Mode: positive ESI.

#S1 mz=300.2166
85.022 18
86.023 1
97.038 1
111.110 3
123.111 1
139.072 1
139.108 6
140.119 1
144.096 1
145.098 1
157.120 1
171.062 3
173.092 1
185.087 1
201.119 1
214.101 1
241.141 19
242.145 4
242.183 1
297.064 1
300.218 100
Composition C16H30NO4+; not identified further. Eluted at 3.0 min.

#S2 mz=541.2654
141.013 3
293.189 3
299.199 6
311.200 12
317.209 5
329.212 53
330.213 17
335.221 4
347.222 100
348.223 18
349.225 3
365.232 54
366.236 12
[M+H]+ of C27H40O11; a weak lead is CC12CCC(OC3OC(C(=O)O)C(O)C(O)C3O)CC1CCC1C2C(=O)CC2(C)C1CCC2(O)C(=O)CO or something close to it. Likely class: Steroids and steroid derivatives. Eluted at 3.0 min.
Fragment ions: 299.199 C20H27O2+; 311.200 C21H27O2+; 317.209 C20H29O3+; 329.212 C21H29O3+; 347.222 C21H31O4+; 365.232 C21H33O5+
Structure candidates for C27H40O11 [M+H]+, most likely first: CC12CCC(OC3OC(C(=O)O)C(O)C(O)C3O)CC1CCC1C2C(=O)CC2(C)C1CCC2(O)C(=O)CO (0.39); CC12CCC(O)CC1CCC1C2C(=O)CC2(C)C1CCC2(O)C(=O)COC1OC(C(=O)O)C(O)C(O)C1O (0.25); none of these (0.36)

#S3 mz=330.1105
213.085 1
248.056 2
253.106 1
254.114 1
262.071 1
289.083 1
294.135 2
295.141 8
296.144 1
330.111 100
Ion formula probably C16H17ClN5O+. Eluted at 3.1 min.
Fragment ions: 248.056 C12H11ClN3O+ (C4H6N2 lost); 253.106 C14H13N4O+ (C2H4ClN lost); 262.071 C13H13ClN3O+ (C3H4N2 lost); 289.083 C14H14ClN4O+ (C2H3N lost); 294.135 C16H16N5O+ (HCl lost); 330.111 precursor

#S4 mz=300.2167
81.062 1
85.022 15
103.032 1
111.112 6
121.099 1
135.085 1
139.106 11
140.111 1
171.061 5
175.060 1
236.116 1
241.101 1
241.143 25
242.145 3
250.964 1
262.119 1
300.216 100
Composition C16H30NO4+; not identified further. Eluted at 3.1 min.

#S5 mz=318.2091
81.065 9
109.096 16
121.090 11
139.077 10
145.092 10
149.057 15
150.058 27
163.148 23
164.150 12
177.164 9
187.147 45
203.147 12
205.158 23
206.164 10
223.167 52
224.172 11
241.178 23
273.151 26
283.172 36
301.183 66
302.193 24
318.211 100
Ion formula probably C16H32NO3S+. This spectrum alone may not be enough to confirm it. Eluted at 3.1 min.
Fragment ions: 150.058 C5H12NO2S+; 163.148 C12H19+; 177.164 C13H21+; 187.147 C14H19+; 203.147 C11H23OS+; 205.158 C14H21O+; 223.167 C14H23O2+ (C2H9NOS lost); 241.178 C14H25O3+ (C2H7NS lost); 273.151 C14H25O3S+ (C2H7N lost); 283.172 C16H27O2S+ (H2O + NH3 lost); 301.183 C16H29O3S+ (NH3 lost)

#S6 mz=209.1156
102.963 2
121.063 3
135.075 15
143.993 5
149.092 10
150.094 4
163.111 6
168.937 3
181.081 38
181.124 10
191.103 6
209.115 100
Ion formula probably C12H17O3+. A better scan would help confirm this. Eluted at 3.1 min.

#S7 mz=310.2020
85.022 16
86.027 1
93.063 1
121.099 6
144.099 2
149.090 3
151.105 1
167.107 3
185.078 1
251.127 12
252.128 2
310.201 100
Composition C17H28NO4+; not identified further. Eluted at 3.1 min.

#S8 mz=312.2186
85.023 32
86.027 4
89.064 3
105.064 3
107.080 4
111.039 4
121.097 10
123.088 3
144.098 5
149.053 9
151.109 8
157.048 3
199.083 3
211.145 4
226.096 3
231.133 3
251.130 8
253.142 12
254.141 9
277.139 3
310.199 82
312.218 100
Composition C17H30NO4+; not identified further. Eluted at 3.1 min.

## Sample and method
Organism: Homo sapiens
MS platform: maXis
Sample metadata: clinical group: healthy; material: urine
Title: DrugMetabolism
